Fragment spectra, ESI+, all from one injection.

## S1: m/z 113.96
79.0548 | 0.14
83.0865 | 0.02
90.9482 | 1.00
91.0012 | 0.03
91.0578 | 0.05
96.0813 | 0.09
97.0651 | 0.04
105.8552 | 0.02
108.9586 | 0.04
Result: Formula: undetermined. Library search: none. Retention time: 8.0 min.

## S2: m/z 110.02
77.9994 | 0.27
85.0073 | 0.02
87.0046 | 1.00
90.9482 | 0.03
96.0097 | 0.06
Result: Probably not a sample metabolite as such: magnesium adduct ion, MgC2H4N3O+. This scan alone may not settle the call. Retention time: 8.0 min.

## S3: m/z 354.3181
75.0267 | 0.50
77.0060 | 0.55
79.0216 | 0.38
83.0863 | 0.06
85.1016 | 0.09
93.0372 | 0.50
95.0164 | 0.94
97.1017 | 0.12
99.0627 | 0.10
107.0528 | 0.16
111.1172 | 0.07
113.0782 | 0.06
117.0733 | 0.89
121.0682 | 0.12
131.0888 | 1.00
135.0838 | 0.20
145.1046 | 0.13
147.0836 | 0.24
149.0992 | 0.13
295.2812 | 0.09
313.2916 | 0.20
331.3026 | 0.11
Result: Small ions: 111.1172 C8H15+, 97.1017 C7H13+, 85.1016 C6H13+. Formula: undetermined. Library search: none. Retention time: 8.1 min.

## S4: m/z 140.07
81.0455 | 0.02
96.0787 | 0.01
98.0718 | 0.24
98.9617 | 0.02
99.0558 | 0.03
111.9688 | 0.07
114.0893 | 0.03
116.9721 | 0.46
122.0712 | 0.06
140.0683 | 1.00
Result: Small ions: 99.0558 C4H7N2O+, 98.0718 C4H8N3+. Formula: undetermined. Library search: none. Retention time: 8.1 min.

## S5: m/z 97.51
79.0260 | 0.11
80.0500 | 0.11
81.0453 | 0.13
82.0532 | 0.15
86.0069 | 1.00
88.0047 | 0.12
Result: Formula: undetermined. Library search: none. Retention time: 8.1 min.

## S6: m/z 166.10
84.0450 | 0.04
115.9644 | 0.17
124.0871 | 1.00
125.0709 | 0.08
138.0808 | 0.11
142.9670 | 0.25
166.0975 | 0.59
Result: Formula: undetermined. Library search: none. Retention time: 8.1 min.

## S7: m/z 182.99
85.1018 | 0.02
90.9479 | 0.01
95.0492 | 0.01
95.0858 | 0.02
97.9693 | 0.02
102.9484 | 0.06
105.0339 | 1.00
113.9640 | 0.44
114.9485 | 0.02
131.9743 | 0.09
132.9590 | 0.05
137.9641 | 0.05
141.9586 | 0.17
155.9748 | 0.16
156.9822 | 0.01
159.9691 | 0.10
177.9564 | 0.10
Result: Reads as inorganic or metal-containing ion. Retention time: 8.1 min.

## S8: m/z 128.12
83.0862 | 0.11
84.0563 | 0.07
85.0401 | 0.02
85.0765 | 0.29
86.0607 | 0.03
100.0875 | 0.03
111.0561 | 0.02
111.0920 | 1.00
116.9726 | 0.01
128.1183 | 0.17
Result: Small ions: 111.0920 C6H11N2+, 85.0765 C4H9N2+, 83.0862 C6H11+. Formula: undetermined. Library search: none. Retention time: 8.1 min.

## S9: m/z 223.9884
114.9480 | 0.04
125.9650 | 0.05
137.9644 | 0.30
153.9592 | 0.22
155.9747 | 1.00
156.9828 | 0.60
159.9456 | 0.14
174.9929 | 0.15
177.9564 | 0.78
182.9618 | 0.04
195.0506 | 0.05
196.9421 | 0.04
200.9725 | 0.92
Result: Reads as inorganic or metal-containing ion. Retention time: 8.1 min.

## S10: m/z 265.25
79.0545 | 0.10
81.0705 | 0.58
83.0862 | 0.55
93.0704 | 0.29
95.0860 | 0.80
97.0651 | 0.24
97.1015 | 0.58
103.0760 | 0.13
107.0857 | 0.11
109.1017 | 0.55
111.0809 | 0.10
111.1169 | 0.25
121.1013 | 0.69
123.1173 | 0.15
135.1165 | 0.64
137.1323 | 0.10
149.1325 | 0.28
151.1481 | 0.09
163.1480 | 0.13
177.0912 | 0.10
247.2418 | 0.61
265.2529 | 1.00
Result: Formula: undetermined. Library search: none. Retention time: 8.1 min.

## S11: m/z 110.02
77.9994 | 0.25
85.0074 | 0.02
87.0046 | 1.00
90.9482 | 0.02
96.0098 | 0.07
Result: Probably not a sample metabolite as such: magnesium adduct ion, MgC2H4N3O+. This scan alone may not settle the call. Retention time: 8.1 min.

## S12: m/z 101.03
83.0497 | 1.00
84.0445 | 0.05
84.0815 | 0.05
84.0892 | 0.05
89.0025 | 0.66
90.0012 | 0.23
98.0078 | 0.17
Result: Formula: undetermined. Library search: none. Retention time: 8.2 min.

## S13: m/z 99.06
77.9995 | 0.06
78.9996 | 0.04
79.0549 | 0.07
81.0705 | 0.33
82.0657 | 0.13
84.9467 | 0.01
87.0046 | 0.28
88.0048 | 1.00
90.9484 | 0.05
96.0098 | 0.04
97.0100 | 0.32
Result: Formula: undetermined. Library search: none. Retention time: 8.2 min.

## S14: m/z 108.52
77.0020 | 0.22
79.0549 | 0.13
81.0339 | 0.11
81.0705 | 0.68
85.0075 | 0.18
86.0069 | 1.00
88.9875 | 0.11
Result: Formula: undetermined. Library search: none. Retention time: 8.2 min.

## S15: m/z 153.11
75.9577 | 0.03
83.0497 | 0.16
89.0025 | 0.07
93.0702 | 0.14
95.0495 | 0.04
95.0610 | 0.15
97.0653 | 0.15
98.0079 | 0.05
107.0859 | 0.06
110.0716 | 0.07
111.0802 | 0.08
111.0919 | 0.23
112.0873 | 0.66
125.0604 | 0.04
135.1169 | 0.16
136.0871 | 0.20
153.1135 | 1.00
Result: Formula: undetermined. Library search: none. Retention time: 8.2 min.

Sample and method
Acquired on: Q Exactive
Study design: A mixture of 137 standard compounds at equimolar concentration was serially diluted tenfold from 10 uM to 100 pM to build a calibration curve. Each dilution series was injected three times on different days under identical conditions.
Sample metadata: material: mixture of 137 standard compounds; dose: 1 uM; run type: standard; method: Q Exactive
Data set: 137 Standarts QE No Background
Keywords: Calibration Curve, 137 Standards
MassIVE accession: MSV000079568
